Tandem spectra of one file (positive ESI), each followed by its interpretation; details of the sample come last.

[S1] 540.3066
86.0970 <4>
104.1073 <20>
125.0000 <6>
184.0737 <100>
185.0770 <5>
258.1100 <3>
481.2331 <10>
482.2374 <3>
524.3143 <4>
Best ion formula, uncertain: C26H48NNaO7P+. Retention time: 6.5 min.
Peaks: m/z 104.1073 C5H14NO+; m/z 481.2331 C23H39NaO7P+ (loss of C3H9N)

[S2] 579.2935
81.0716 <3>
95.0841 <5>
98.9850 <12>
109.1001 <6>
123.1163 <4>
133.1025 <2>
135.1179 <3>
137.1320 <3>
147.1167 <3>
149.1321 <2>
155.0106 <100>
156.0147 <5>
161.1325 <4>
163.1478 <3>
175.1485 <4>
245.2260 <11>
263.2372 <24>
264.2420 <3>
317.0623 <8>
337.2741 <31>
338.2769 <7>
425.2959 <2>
Best ion formula, uncertain: C27H48O11P+. Class: Glycerophospholipids. Retention time: 6.6 min.
Peaks: m/z 98.9850 H4O4P+; m/z 123.1163 C9H15+; m/z 155.0106 C3H8O5P+; m/z 245.2260 C18H29+; m/z 263.2372 C18H31O+; m/z 317.0623 C9H18O10P+; m/z 337.2741 C21H37O3+

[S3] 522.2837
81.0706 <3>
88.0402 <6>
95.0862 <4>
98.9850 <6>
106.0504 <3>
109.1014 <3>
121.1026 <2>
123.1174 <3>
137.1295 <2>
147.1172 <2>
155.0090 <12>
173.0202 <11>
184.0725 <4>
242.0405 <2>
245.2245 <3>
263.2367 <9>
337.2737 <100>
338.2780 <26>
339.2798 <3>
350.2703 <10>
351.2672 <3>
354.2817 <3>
Likely the lipid LPS 18:2 (C24H44NO9P, [M+H]+). Retention time: 6.7 min.
Peaks: m/z 88.0402 C3H6NO2+; m/z 98.9850 H4O4P+; m/z 173.0202 C3H10O6P+; m/z 263.2367 C18H31O+; m/z 337.2737 C21H37O3+ (loss of C3H8NO6P); m/z 350.2703 C21H36NO3+ (loss of C3H9O6P)

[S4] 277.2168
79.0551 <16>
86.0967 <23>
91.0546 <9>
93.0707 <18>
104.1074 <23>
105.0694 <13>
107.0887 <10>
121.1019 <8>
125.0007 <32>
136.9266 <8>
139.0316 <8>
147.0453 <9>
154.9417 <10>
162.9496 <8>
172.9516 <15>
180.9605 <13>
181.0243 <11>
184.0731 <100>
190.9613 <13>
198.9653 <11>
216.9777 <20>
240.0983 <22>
Low-mass fragments fit 121.1019 C9H13+, 105.0694 C8H9+, 91.0546 C7H7+, 86.0967 C5H12N+. No confident formula. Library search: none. Retention time: 6.7 min.

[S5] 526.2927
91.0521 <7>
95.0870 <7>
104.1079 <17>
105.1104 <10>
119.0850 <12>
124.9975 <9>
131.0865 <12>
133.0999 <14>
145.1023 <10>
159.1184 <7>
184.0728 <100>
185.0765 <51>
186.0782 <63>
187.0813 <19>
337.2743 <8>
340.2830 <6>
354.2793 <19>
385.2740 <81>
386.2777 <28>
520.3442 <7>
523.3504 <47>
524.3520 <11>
Best ion formula, uncertain: C27H45NO7P+. Class: Glycerophospholipids. A better scan would help confirm this. Retention time: 6.8 min.
Peaks: m/z 104.1079 C5H14NO+; m/z 119.0850 C9H11+; m/z 131.0865 C10H11+; m/z 184.0728 C5H15NO4P+; m/z 337.2743 C21H37O3+ (loss of C6H8NO4P); m/z 354.2793 C24H36NO+ (loss of C3H9O6P); m/z 385.2740 C25H37O3+ (loss of C2H8NO4P)

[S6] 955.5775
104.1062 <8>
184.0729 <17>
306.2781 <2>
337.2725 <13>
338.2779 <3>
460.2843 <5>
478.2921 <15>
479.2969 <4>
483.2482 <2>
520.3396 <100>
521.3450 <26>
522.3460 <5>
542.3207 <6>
Best ion formula, uncertain: C46H89N2O14P2+. A better scan would help confirm this. Much of the strong signal is not assigned to this ion. Retention time: 6.8 min.

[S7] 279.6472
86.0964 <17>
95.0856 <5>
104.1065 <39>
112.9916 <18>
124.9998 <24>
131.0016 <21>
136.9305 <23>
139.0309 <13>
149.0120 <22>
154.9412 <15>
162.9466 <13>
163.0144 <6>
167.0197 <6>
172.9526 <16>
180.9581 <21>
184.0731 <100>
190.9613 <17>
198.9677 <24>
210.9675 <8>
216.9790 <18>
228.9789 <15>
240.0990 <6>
No confident formula. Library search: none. Retention time: 6.8 min.

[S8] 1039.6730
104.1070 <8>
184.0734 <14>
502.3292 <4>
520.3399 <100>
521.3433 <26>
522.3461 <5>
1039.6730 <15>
Best ion formula, uncertain: C52H101N2O14P2+. Much of the strong signal is not assigned to this ion. Retention time: 6.8 min.

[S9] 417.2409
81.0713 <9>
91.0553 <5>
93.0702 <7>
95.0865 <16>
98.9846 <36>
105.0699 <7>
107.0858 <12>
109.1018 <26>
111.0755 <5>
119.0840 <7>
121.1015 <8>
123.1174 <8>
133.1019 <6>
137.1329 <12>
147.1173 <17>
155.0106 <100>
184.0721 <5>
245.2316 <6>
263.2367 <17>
Best ion formula, uncertain: C21H38O6P+. Retention time: 7.1 min.
Peaks: m/z 93.0702 C7H9+; m/z 95.0865 C7H11+; m/z 98.9846 H4O4P+; m/z 105.0699 C8H9+; m/z 107.0858 C8H11+; m/z 109.1018 C8H13+; m/z 121.1015 C9H13+; m/z 123.1174 C9H15+; m/z 133.1019 C10H13+; m/z 137.1329 C10H17+; m/z 147.1173 C11H15+; m/z 155.0106 C3H8O5P+; m/z 263.2367 C18H31O+ (loss of C3H7O5P)
Structure candidates for C21H37O6P [M+H]+, most likely first: CPA(18:2(9Z,12Z)/0:0), CCCCCC=CCC=CCCCCCCCC(=O)OCC1COP(=O)(O)O1 (0.43); other (0.57)

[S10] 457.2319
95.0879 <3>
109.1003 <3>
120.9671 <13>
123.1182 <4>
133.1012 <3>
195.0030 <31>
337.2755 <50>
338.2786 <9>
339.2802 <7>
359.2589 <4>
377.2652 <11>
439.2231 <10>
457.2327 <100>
The ion is C21H39NaO7P+. Retention time: 7.1 min.

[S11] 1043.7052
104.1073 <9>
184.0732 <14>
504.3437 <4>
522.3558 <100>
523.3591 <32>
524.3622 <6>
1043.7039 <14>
The ion is C52H105N2O14P2+. Much of the strong signal is not assigned to this ion. Retention time: 7.2 min.

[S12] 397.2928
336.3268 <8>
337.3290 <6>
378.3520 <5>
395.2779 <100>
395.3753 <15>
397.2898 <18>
The ion is C21H42NaO5+. Another ion of the same compound would help confirm this. Retention time: 7.3 min.

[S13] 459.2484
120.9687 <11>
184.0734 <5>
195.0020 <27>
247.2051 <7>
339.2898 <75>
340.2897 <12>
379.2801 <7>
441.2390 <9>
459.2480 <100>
The ion is C21H41NaO7P+. Retention time: 7.6 min.

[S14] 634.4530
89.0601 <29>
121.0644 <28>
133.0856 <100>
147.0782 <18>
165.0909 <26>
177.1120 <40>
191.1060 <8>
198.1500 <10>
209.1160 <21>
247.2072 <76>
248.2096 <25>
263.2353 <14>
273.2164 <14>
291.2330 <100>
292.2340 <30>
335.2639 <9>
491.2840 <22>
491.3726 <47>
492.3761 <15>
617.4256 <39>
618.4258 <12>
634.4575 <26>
[M+NH4]+ of C33H60O10; best candidate, uncertain: Nonoxynol-9, CCCCCCCCCc1ccc(OCCOCCOCCOCCOCCOCCOCCOCCOCCO)cc1. Class: Phenol ethers. Retention time: 7.6 min.
Peaks: m/z 89.0601 C4H9O2+; m/z 121.0644 C8H9O+; m/z 133.0856 C6H13O3+; m/z 165.0909 C10H13O2+; m/z 177.1120 C8H17O4+; m/z 191.1060 C12H15O2+; m/z 291.2330 C19H31O2+; m/z 491.2840 C24H43O10+ (loss of C9H21N); m/z 491.3726 C30H51O5+ (loss of C3H13NO5); m/z 617.4256 C33H61O10+ (loss of NH3); m/z 634.4575 C33H64NO10+ precursor
Structure candidates for C33H60O10 [M+NH4]+, most likely first: Nonoxynol-9, CCCCCCCCCc1ccc(OCCOCCOCCOCCOCCOCCOCCOCCOCCO)cc1 (0.53); CCC(C)CCC(CC)c1ccc(OCCOCCOCCOCCOCCOCCOCCOCCOCCO)cc1 (0.07); CCC(C)CC(C)(CC)c1ccc(OCCOCCOCCOCCOCCOCCOCCOCCOCCO)cc1 (0.06); CCCCCCC(C)(C)c1ccc(OCCOCCOCCOCCOCCOCCOCCOCCOCCO)cc1 (0.05); other (0.29)

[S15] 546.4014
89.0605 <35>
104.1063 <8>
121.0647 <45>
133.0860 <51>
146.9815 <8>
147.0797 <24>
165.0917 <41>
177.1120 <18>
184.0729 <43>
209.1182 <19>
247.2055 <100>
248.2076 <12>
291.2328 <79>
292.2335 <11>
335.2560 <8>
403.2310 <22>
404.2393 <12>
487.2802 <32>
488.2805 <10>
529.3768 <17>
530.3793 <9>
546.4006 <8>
Tentative formulas, best first: C29H56NO8+ 0.60. If C29H56NO8+: fragment formulas: 403.2310 C20H35O8+, 291.2328 C19H31O2+, 247.2055 C17H27O+, 209.1182 C12H17O3+, 165.0917 C10H13O2+, 147.0797 C10H11O+, 121.0647 C8H9O+. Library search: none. Retention time: 7.7 min.

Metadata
Source given for the study: food metagenome
Instrument: maXis
Extract: ethanol-water (19:1)
Food category: food_source_complex
Method: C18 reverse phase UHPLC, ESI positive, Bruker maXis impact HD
Setting: solid material, frozen
Material: Grain_mixtures_zoo_foods_corn_base
Project: GFOP - Food - Beverage - Data set 1
Keywords: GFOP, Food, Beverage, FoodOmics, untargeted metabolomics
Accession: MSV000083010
